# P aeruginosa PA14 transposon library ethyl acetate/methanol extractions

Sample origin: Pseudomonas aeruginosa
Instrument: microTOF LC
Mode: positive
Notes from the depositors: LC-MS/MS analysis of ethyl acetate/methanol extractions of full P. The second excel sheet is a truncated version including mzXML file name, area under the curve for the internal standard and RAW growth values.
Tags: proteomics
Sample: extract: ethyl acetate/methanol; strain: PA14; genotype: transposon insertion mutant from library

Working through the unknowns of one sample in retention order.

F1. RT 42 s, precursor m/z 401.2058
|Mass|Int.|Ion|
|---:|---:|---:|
|70.060|84||
|72.080|181|C4H10N+|
|114.088|77||
|155.080|183|C7H11N2O2+|
|156.091|121||
|164.083|84|C8H10N3O+|
|169.133|126|C9H17N2O+|
|173.092|99|C7H13N2O3+|
|185.164|89|C10H21N2O+|
|205.082|283|C7H13N2O5+|
|229.155|139|C11H21N2O3+|
|231.099|89||
|264.129|104||
|272.155|74||
|275.086|94|C10H15N2O7+|
|284.125|198|C12H18N3O5+|
|289.120|72|C15H17N2O4+|
|302.134|999|C12H20N3O6+|
|303.138|188||
|304.143|79||
|320.160|74|C16H22N3O4+|
|376.464|114||
Assignment: Likely formula C17H28N4O7 ([M+H]+, ion C17H29N4O7+). A better scan would help confirm this.
Ranked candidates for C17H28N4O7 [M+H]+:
0.16 CC(C)C(N)C(=O)N1CCCC1C(=O)NCC(=O)NC(CCC(=O)O)C(=O)O (in silico)
0.84 other

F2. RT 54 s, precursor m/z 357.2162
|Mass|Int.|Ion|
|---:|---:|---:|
|70.067|147|C4H8N+|
|86.093|133||
|102.047|71||
|120.060|66||
|130.048|289||
|130.106|71||
|147.076|742|C5H11N2O3+|
|148.060|163|C5H10NO4+|
|159.116|76|C12H15+|
|181.092|142|C4H13N4O4+|
|185.170|160||
|195.068|89|C11H7N4+|
|227.109|133||
|228.114|73|C13H14N3O+|
|244.130|999||
|245.136|247||
|247.078|85||
|249.866|71||
|258.144|73|C11H20N3O4+|
|263.942|78||
|271.031|69||
|303.092|66||
Assignment: Likely formula C16H28N4O5 ([M+H]+, ion C16H29N4O5+). A better scan would help confirm this.
Ranked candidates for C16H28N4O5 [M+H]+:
0.10 Ile-Pro-Gln, CCC(C)C(N)C(=O)N1CCCC1C(=O)NC(CCC(N)=O)C(=O)O
0.07 Leu-Pro-Gln, CC(C)CC(N)C(=O)N1CCCC1C(=O)NC(CCC(N)=O)C(=O)O
0.83 other

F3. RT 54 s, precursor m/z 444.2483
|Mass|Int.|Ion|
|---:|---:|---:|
|70.066|127|C4H8N+|
|119.085|78|C9H11+|
|139.086|78|C7H11N2O+|
|140.073|295||
|169.136|164||
|184.111|226|C13H14N+|
|185.093|173|C8H13N2O3+|
|185.162|127||
|188.072|164|C11H10NO2+|
|194.090|111||
|202.124|200|C13H16NO+|
|213.087|258|C9H13N2O4+|
|215.139|888|C10H19N2O3+|
|216.137|142|C14H18NO+|
|217.125|102||
|230.117|999|C14H16NO2+|
|231.110|82||
|244.132|362||
|250.077|87|C6H12N5O6+|
|264.137|98||
|306.375|78||
|316.192|120||
Assignment: Likely formula C19H33N5O7 ([M+H]+, ion C19H34N5O7+).
Ranked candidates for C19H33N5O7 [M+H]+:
0.14 CC(C)C(NC(=O)C1CCCN1C(=O)C(NC(=O)C(N)CCC(N)=O)C(C)O)C(=O)O (in silico)
0.03 CC(C)C(NC(=O)C1CCCN1C(=O)C(CCC(N)=O)NC(=O)C(N)C(C)O)C(=O)O (in silico)
0.83 other

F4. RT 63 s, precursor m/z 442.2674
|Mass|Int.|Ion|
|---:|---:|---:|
|70.064|73|C4H8N+|
|86.099|132||
|109.073|71||
|131.050|87|C9H7O+|
|133.060|189|C4H9N2O3+|
|140.068|75||
|173.129|146|C8H17N2O2+|
|183.143|118||
|184.111|81|C13H14N+|
|185.165|340|C10H21N2O+|
|198.142|69||
|211.148|120|C16H19+|
|212.145|71|C15H18N+|
|213.089|313||
|213.162|100||
|215.145|85|C15H19O+|
|217.084|73||
|229.156|269||
|230.115|999||
|233.111|75|C9H17N2O5+|
|244.125|181|C5H18N5O6+|
|308.130|71||
Assignment: Likely formula C20H35N5O6 ([M+H]+, ion C20H36N5O6+). A better scan would help confirm this.

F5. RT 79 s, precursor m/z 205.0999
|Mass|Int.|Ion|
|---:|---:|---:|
|91.054|227|C7H7+|
|92.060|43||
|115.053|284|C9H7+|
|116.056|65||
|117.058|275||
|118.065|999|C8H8N+ (*c1c[nH]c2ccccc12)|
|119.069|95||
|127.053|44|C10H7+|
|128.048|83|C9H6N+|
|130.065|237|C9H8N+ indolylmethyl (quinolinium)|
|132.081|141|C9H10N+ (*Cc1c[nH]c2ccccc12)|
|133.086|45||
|142.066|330|C10H8N+|
|143.072|558||
|144.080|423|C10H10N+|
|145.083|56||
|146.060|752|C9H8NO+|
|147.065|141||
|159.090|152||
|160.090|53||
|170.059|293|C11H8NO+|
|188.072|208|C11H10NO2+|
Assignment: [M+H]+ of C11H12N2O2, probably Tryptophan, NC(Cc1c[nH]c2ccccc12)C(=O)O. Likely class: Indoles and derivatives.
Ranked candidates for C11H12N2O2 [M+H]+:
0.71 Tryptophan, NC(Cc1c[nH]c2ccccc12)C(=O)O
0.29 other

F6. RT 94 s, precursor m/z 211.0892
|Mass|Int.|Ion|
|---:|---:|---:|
|168.069|742||
|169.077|64|C11H9N2+|
|181.078|42|C12H9N2+|
|182.085|51||
|183.091|319|C12H11N2+|
|184.092|51||
|196.064|312||
|197.071|93|C12H9N2O+|
|211.088|999|C13H11N2O+ precursor|
Assignment: [M+H]+ of C13H10N2O, probably Pyocyanin, C[n+]1c2ccccc2nc2c([O-])cccc21.
Ranked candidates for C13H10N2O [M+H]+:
0.89 Pyocyanin, C[n+]1c2ccccc2nc2c([O-])cccc21
0.11 other

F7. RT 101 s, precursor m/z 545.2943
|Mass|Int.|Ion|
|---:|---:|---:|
|169.051|103||
|187.106|216||
|202.119|186|C8H16N3O3+|
|213.090|256||
|215.141|826||
|217.112|110||
|219.099|107||
|230.113|999|C9H16N3O4+|
|231.118|150||
|245.083|107||
|252.091|117|C13H10N5O+|
|264.140|180|C18H18NO+|
|283.180|110||
|287.130|123||
|298.118|123|C16H16N3O3+|
|303.160|127||
|308.141|120||
|313.196|103||
|314.146|156||
|316.182|450|C9H26N5O7+|
|331.160|113||
|377.467|123||
Assignment: Likely formula C23H40N6O9 ([M+H]+, ion C23H41N6O9+). Likely class: Carboxylic acids and derivatives. A better scan would help confirm this.
Ranked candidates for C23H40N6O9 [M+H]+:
0.19 CC(C)C(NC(=O)C1CCCN1C(=O)C(NC(=O)C(CCC(N)=O)NC(=O)C(N)C(C)O)C(C)O)C(=O)O (in silico)
0.81 other

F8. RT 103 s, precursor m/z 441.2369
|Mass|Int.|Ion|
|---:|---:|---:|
|116.072|106|C5H10NO2+|
|130.052|138||
|141.100|109|C7H13N2O+|
|147.077|164|C5H11N2O3+|
|168.108|92||
|169.129|344||
|173.127|287|C8H17N2O2+|
|185.091|92|C8H13N2O3+|
|196.057|92|C4H10N3O6+|
|197.126|267|C5H17N4O4+|
|202.110|115||
|213.121|296||
|215.145|92|C15H19O+|
|227.104|253|C10H15N2O4+|
|230.119|115|C14H16NO2+|
|233.075|178|C8H13N2O6+|
|239.103|86|C11H15N2O4+|
|244.130|999|C10H18N3O4+|
|271.084|115|C12H15O7+|
|293.101|86|C15H17O6+|
|326.176|89||
|354.173|98||
Assignment: Likely formula C20H32N4O7 ([M+H]+, ion C20H33N4O7+). A better scan would help confirm this.
Ranked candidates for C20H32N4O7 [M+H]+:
0.11 CC(C)C(NC(=O)C1CCCN1)C(=O)NC(CCC(=O)O)C(=O)N1CCCC1C(=O)O (in silico)
0.89 other

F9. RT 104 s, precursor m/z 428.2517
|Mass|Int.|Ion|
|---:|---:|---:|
|70.064|120|C4H8N+|
|86.096|184|C5H12N+|
|101.071|33||
|115.085|66||
|130.051|268|C5H8NO3+|
|132.095|36||
|147.078|399||
|157.133|187|C8H17N2O+|
|158.138|32||
|161.797|33||
|183.149|36||
|197.123|88|C5H17N4O4+|
|201.087|40|C8H13N2O4+|
|204.099|48||
|213.084|35||
|217.120|46||
|227.105|232||
|244.131|999|C10H18N3O4+|
|245.142|95||
|246.131|47|C11H20NO5+|
|298.142|33||
|349.225|39||
Assignment: Likely formula C19H33N5O6 ([M+H]+, ion C19H34N5O6+). A better scan would help confirm this.
Ranked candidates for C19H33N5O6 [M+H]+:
0.08 CCC(C)C(NC(=O)C(C)N)C(=O)N1CCCC1C(=O)NC(CCC(N)=O)C(=O)O (in silico)
0.06 CC(C)CC(NC(=O)C(C)N)C(=O)N1CCCC1C(=O)NC(CCC(N)=O)C(=O)O (in silico)
0.86 other

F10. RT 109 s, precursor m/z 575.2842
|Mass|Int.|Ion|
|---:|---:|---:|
|70.065|113|C4H8N+|
|120.080|277|C8H10N+|
|121.084|128||
|195.112|87|C10H15N2O2+|
|216.103|113|C13H14NO2+|
|217.129|999|C8H17N4O3+|
|218.136|176||
|226.115|293|C5H16N5O5+|
|230.112|132|C9H16N3O4+|
|234.108|137|C8H16N3O5+|
|244.136|204||
|245.128|570|C14H17N2O2+|
|314.137|150||
|331.160|353||
|341.166|82|C11H25N4O8+|
|342.184|228||
|362.669|80||
|365.795|98||
|428.215|977||
|429.215|308||
|430.226|98||
|442.247|132||
Assignment: [M+H]+ of C27H38N6O8; a weak lead is NC(=O)CCC(NC(=O)C1CCCN1C(=O)C1CCCN1C(=O)C(N)Cc1ccccc1)C(=O)NC(CO)C(=O)O or something close to it. A better scan would help confirm this.
Ranked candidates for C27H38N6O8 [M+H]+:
0.66 NC(=O)CCC(NC(=O)C1CCCN1C(=O)C1CCCN1C(=O)C(N)Cc1ccccc1)C(=O)NC(CO)C(=O)O
0.34 other

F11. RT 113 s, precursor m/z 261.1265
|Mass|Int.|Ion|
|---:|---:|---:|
|70.063|98|C4H8N+|
|91.055|272|C7H7+|
|98.059|251|C5H8NO+|
|107.050|999|C7H7O+|
|108.053|239||
|109.066|95|C7H9O+|
|113.071|301|C5H9N2O+|
|129.094|106||
|130.998|118||
|136.076|748|C8H10NO+|
|137.065|89||
|146.057|133||
|154.071|680||
|155.078|275||
|164.066|98||
|181.093|95||
|188.106|98|C12H14NO+|
|205.138|89||
|243.101|100||
|244.111|112||
|255.072|92||
|261.123|222|C14H17N2O3+ precursor|
Assignment: [M+H]+ of C14H16N2O3; a weak lead is cyclo(tyrosyl-prolyl), O=C1NC(Cc2ccc(O)cc2)C(=O)N2CCCC12 or something close to it.
Ranked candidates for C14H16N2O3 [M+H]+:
0.58 cyclo(tyrosyl-prolyl), O=C1NC(Cc2ccc(O)cc2)C(=O)N2CCCC12
0.42 other

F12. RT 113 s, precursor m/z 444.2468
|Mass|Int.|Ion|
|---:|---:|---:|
|115.092|69||
|119.050|122|C8H7O+|
|128.106|88|C7H14NO+|
|130.051|303|C5H8NO3+|
|147.077|305|C5H11N2O3+|
|155.010|67|C5H3N2O4+|
|160.115|83||
|173.131|286|C13H17+|
|185.118|59|C10H17O3+|
|185.169|98||
|195.077|98|C9H11N2O3+|
|196.066|62||
|197.058|59||
|211.150|64|C16H19+|
|213.114|112||
|226.125|88||
|227.109|158|C15H15O2+|
|230.117|165|C14H16NO2+|
|244.133|999|C15H18NO2+|
|245.122|238|C9H17N4O4+|
|246.126|72||
|261.132|69|C12H21O6+|
Assignment: Likely formula C19H33N5O7 ([M+H]+, ion C19H34N5O7+). A better scan would help confirm this.
Ranked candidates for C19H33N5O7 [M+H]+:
0.06 CC(C)C(NC(=O)C(N)C(C)O)C(=O)N1CCCC1C(=O)NC(CCC(N)=O)C(=O)O (in silico)
0.04 CCC(C)C(NC(=O)C(N)CO)C(=O)N1CCCC1C(=O)NC(CCC(N)=O)C(=O)O (in silico)
0.90 other

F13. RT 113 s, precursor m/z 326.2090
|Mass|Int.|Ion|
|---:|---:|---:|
|70.063|234||
|86.092|55||
|116.070|266|C5H10NO2+|
|146.032|54||
|147.045|42|C9H7O2+|
|147.114|49|C6H15N2O2+|
|151.083|43||
|166.081|49|C4H12N3O4+|
|174.035|41||
|183.045|55||
|183.148|174|C10H19N2O+|
|185.173|43||
|190.033|201||
|193.097|54|C10H13N2O2+|
|211.031|45||
|211.140|91||
|213.125|999|C10H17N2O3+|
|214.124|92|C14H16NO+|
|215.141|100||
|222.005|51||
|229.152|67||
|261.123|104||
Assignment: Ion formula probably C16H28N3O4+.
Ranked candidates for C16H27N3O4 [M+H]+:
0.31 Ile-Pro-Pro, CCC(C)C(N)C(=O)N1CCCC1C(=O)N1CCCC1C(=O)O
0.19 Leu-Pro-Pro, CC(C)CC(N)C(=O)N1CCCC1C(=O)N1CCCC1C(=O)O
0.03 Pro-Ile-Pro, CCC(C)C(NC(=O)C1CCCN1)C(=O)N1CCCC1C(=O)O
0.47 other

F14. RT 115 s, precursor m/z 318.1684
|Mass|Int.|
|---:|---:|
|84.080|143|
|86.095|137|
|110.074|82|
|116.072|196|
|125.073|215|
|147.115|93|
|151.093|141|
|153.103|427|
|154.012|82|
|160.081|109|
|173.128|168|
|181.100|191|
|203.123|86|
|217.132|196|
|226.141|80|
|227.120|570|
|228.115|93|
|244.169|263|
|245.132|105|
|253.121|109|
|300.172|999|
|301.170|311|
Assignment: Ion formula probably C18H24NO4+. A better scan would help confirm this. Much of the strong signal is not assigned to this ion.

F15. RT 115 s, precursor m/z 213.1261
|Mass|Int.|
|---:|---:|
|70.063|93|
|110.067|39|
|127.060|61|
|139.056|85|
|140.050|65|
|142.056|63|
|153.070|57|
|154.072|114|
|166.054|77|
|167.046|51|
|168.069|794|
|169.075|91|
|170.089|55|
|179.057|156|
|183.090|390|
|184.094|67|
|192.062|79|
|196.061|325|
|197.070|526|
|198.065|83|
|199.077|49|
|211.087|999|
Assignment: Ion formula probably C10H17N2O3+. Much of the strong signal is not assigned to this ion.

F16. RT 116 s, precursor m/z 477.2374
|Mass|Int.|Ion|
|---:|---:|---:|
|111.056|31||
|113.070|51|C5H9N2O+|
|124.037|57||
|139.086|35||
|150.055|66|C8H8NO2+|
|151.063|280||
|157.097|314|C7H13N2O2+|
|168.066|313|C8H10NO3+|
|185.095|57||
|214.054|283|C9H12NO3S+|
|215.056|37||
|217.118|149|C9H17N2O4+|
|218.122|42||
|229.154|999|C11H21N2O3+|
|230.159|121||
|245.090|39||
|249.090|199||
|286.159|32||
|338.157|42|C17H24NO6+|
|340.195|40|C18H30NO3S+|
|369.206|47|C15H33N2O6S+|
|378.135|49|C14H24N3O7S+|
Assignment: Likely formula C20H36N4O7S ([M+H]+, ion C20H37N4O7S+).
Ranked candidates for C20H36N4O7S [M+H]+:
0.08 CCC(C)C(NC(=O)C1CCCN1C(=O)C(CCS(C)=O)NC(=O)C(N)C(C)O)C(=O)O (in silico)
0.03 CC(C)CC(NC(=O)C1CCCN1C(=O)C(CCS(C)=O)NC(=O)C(N)C(C)O)C(=O)O (in silico)
0.89 other

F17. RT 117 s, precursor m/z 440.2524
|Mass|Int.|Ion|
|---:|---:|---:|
|84.083|141||
|98.058|141||
|169.137|164||
|171.075|169||
|183.148|257||
|184.109|356|C8H14N3O2+|
|195.075|356|C9H11N2O3+|
|196.061|354||
|197.122|136||
|211.144|419|C11H19N2O2+|
|212.104|999||
|213.112|296||
|229.154|537|C11H21N2O3+|
|230.118|555|C14H16NO2+|
|244.160|187||
|255.116|130||
|300.170|153||
|310.150|146|C13H20N5O4+|
|325.185|136|C15H25N4O4+|
|326.195|118||
|327.164|495|C14H23N4O5+|
|343.188|125|C16H27N2O6+|
Assignment: Likely formula C20H33N5O6 ([M+H]+, ion C20H34N5O6+). A better scan would help confirm this.
Ranked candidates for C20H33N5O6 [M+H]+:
0.05 CCC(C)C(N)C(=O)N1CCCC1C(=O)NC(CC(N)=O)C(=O)N1CCCC1C(=O)O (in silico)
0.05 CC(C)CC(N)C(=O)N1CCCC1C(=O)NC(CC(N)=O)C(=O)N1CCCC1C(=O)O (in silico)
0.90 other

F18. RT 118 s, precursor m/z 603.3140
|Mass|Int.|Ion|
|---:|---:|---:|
|70.065|45|C4H8N+|
|136.080|89||
|147.080|100|C10H11O+|
|169.133|129|C9H17N2O+|
|197.128|223|C10H17N2O2+|
|214.087|47|C13H12NO2+|
|226.126|47|C8H20NO6+|
|227.099|144|C5H15N4O6+|
|233.128|120|C13H17N2O2+|
|244.130|999||
|245.137|108||
|261.130|95||
|283.105|40||
|326.174|57||
|360.188|46||
|376.194|41||
|407.194|129||
|408.191|65||
|457.244|45||
|489.240|66|C23H33N6O6+|
|504.249|40|C24H34N5O7+|
|603.319|134|C29H43N6O8+ precursor|
Assignment: Likely CC(C)C(N)C(=O)N1CCCC1C(=O)NC(Cc1ccc(O)cc1)C(=O)N1CCCC1C(=O)NC(CCC(N)=O)C(=O)O or a close isomer (C29H42N6O8, [M+H]+).
Ranked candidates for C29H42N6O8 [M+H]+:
0.75 CC(C)C(N)C(=O)N1CCCC1C(=O)NC(Cc1ccc(O)cc1)C(=O)N1CCCC1C(=O)NC(CCC(N)=O)C(=O)O
0.25 other

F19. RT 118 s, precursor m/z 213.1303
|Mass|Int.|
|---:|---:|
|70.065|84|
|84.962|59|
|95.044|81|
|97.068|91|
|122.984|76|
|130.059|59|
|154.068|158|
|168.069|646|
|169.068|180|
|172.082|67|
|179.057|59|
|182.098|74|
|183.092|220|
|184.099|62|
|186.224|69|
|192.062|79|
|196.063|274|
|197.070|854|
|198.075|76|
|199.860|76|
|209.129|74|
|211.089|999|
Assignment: Ion formula probably C15H17O+. May be an in-source fragment. Much of the strong signal is not assigned to this ion.

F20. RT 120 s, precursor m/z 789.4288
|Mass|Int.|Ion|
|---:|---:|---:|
|110.070|95|C5H8N3+|
|155.092|442|C6H11N4O+|
|195.113|95|C10H15N2O2+|
|215.145|369|C15H19O+|
|217.120|278||
|244.130|114||
|249.098|195||
|266.127|481||
|267.128|79||
|314.171|999||
|315.169|138||
|332.144|83||
|448.273|159||
|459.236|76||
|476.261|575||
|477.257|107||
|481.498|78||
|487.897|78||
|524.307|286||
|525.320|124||
|719.539|83||
|789.430|131|C36H57N10O10+ precursor|
Assignment: Likely formula C36H56N10O10 ([M+H]+, ion C36H57N10O10+).
Ranked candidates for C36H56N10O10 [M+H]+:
0.08 CCC(C)C(NC(=O)C1CCCN1C(=O)C(CCC(N)=O)NC(=O)C(N)Cc1cnc[nH]1)C(=O)N1CCCC1C(=O)N1CCCC1C(=O)NC(C(=O)O)C(C)O (in silico)
0.06 CC(C)CC(NC(=O)C1CCCN1C(=O)C(CCC(N)=O)NC(=O)C(N)Cc1cnc[nH]1)C(=O)N1CCCC1C(=O)N1CCCC1C(=O)NC(C(=O)O)C(C)O (in silico)
0.86 other

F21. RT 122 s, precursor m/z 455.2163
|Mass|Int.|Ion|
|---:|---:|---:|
|70.064|182|C4H8N+|
|84.045|95|C4H6NO+|
|136.064|52||
|141.070|83|C11H9+|
|169.135|140|C9H17N2O+|
|181.099|115|C9H13N2O2+|
|183.144|98||
|191.092|56||
|195.081|50|C14H11O+|
|209.101|56||
|213.088|175|C9H13N2O4+|
|215.138|999|C10H19N2O3+|
|216.140|140||
|217.141|52||
|225.116|99|C13H13N4+|
|229.153|50|C11H21N2O3+|
|245.126|50||
|272.168|52||
|296.088|60|C12H14N3O6+|
|310.118|55|C17H16N3O3+|
|370.221|57||
|384.172|55|C17H26N3O7+|
Assignment: Likely formula C20H30N4O8 ([M+H]+, ion C20H31N4O8+). A better scan would help confirm this.
Ranked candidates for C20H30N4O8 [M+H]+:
0.13 CC(C)C(NC(=O)C1CCCN1C(=O)C(CCC(=O)O)NC(=O)C1CCC(=O)N1)C(=O)O (in silico)
0.87 other

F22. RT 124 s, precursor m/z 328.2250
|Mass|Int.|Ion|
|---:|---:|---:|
|70.065|295|C4H8N+|
|72.078|62||
|84.042|62||
|86.095|98|C5H12N+|
|98.056|72||
|116.072|275|C5H10NO2+|
|126.056|71|C6H8NO2+|
|169.140|59||
|181.100|78|C14H13+|
|183.149|531|C10H19N2O+|
|185.164|207|C10H21N2O+|
|207.101|78||
|208.110|268||
|213.127|308|C15H17O+|
|215.140|354|C10H19N2O3+|
|229.154|999|C11H21N2O3+|
|230.154|136|C15H20NO+|
|233.139|69||
|276.174|158|C15H22N3O2+|
|289.783|80||
|321.197|124||
|322.176|104||
Assignment: [M+H]+ of C16H29N3O4; a weak lead is Ile-Pro-Val, CCC(C)C(N)C(=O)N1CCCC1C(=O)NC(C(=O)O)C(C)C or something close to it. Likely class: Carboxylic acids and derivatives.
Ranked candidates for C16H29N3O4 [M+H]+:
0.30 Diprotin B, CC(C)CC(NC(=O)C1CCCN1C(=O)C(N)C(C)C)C(=O)O
0.30 CCC(C)C(NC(=O)C1CCCN1C(=O)C(N)C(C)C)C(=O)O
0.06 Ile-Pro-Val, CCC(C)C(N)C(=O)N1CCCC1C(=O)NC(C(=O)O)C(C)C
0.34 other
